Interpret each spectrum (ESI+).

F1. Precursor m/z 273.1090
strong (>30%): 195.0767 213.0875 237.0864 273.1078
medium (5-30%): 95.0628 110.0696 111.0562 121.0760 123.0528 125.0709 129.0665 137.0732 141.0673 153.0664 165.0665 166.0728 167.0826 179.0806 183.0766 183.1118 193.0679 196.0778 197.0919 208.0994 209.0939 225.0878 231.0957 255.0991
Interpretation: Best ion formula, uncertain: C11H17N2O6+. Estimated probability 0.57. RT = 0.3 min.
Peak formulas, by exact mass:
273.1078 C11H17N2O6+ precursor
255.0991 C11H15N2O5+ (H2O lost)
237.0864 C11H13N2O4+ (2 H2O lost)
231.0957 C9H15N2O5+ (C2H2O lost)
225.0878 C10H13N2O4+ (CH4O2 lost)
213.0875 C9H13N2O4+ (C2H4O2 lost)
197.0919 C9H13N2O3+ (C2H4O3 lost)
195.0767 C9H11N2O3+ (C2H6O3 lost)
183.1118 C9H15N2O2+ (C2H2O4 lost)
183.0766 C8H11N2O3+ (C3H6O3 lost)
179.0806 C9H11N2O2+ (C2H6O4 lost)
167.0826 C8H11N2O2+
166.0728 C8H10N2O2+•
165.0665 C8H9N2O2+
153.0664 C7H9N2O2+
129.0665 C5H9N2O2+
125.0709 C6H9N2O+
121.0760 C7H9N2+
111.0562 C5H7N2O+
Ranked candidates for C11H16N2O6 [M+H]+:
Cn1cc(C2OC(CO)C(O)C2O)c(=O)n(C)c1=O 0.38
COc1ncc(C2OC(CO)C(O)C2O)c(OC)n1 0.04
none of these 0.58

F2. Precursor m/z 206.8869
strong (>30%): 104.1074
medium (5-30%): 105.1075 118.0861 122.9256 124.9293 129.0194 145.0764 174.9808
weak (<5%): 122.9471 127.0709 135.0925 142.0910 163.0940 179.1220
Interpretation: Unknown. RT = 0.3 min

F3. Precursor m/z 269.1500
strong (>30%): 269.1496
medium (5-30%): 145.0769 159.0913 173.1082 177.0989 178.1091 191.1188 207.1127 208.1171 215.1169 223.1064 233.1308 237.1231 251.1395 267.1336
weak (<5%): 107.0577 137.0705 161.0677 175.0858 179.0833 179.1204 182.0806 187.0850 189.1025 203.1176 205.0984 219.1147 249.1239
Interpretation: C13H21N2O4+; most likely C13H20N2O4 as [M+H]+. No structure assigned. Estimated probability 0.86. RT = 0.6 min.
Peak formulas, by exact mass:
269.1496 C13H21N2O4+ precursor
251.1395 C13H19N2O3+ (H2O lost)
237.1231 C12H17N2O3+ (CH4O lost)
223.1064 C11H15N2O3+ (C2H6O lost)
215.1169 C13H15N2O+ (3 H2O lost)
207.1127 C11H15N2O2+ (C2H6O2 lost)
205.0984 C11H13N2O2+ (C2H8O2 lost)
203.1176 C12H15N2O+ (CH6O3 lost)
191.1188 C11H15N2O+ (C2H6O3 lost)
189.1025 C11H13N2O+ (C2H8O3 lost)
182.0806 C9H12NO3+ (C4H9NO lost)
178.1091 C10H14N2O+•
175.0858 C10H11N2O+ (C3H10O3 lost)
173.1082 C11H13N2+ (C2H8O4 lost)
159.0913 C10H11N2+
145.0769 C9H9N2+
137.0705 C7H9N2O+

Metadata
Sample origin: Solanum tuberosum
Mass spectrometer: maXis Impact
Study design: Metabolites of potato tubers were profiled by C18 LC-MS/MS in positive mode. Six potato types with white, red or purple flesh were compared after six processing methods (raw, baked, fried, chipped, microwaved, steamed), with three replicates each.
Run details: treatment: Chips; flesh color: Purple; strain: All Blue; method: C18 reversed-phase, positive polarity, maXis Impact; material: potato tuber
Title: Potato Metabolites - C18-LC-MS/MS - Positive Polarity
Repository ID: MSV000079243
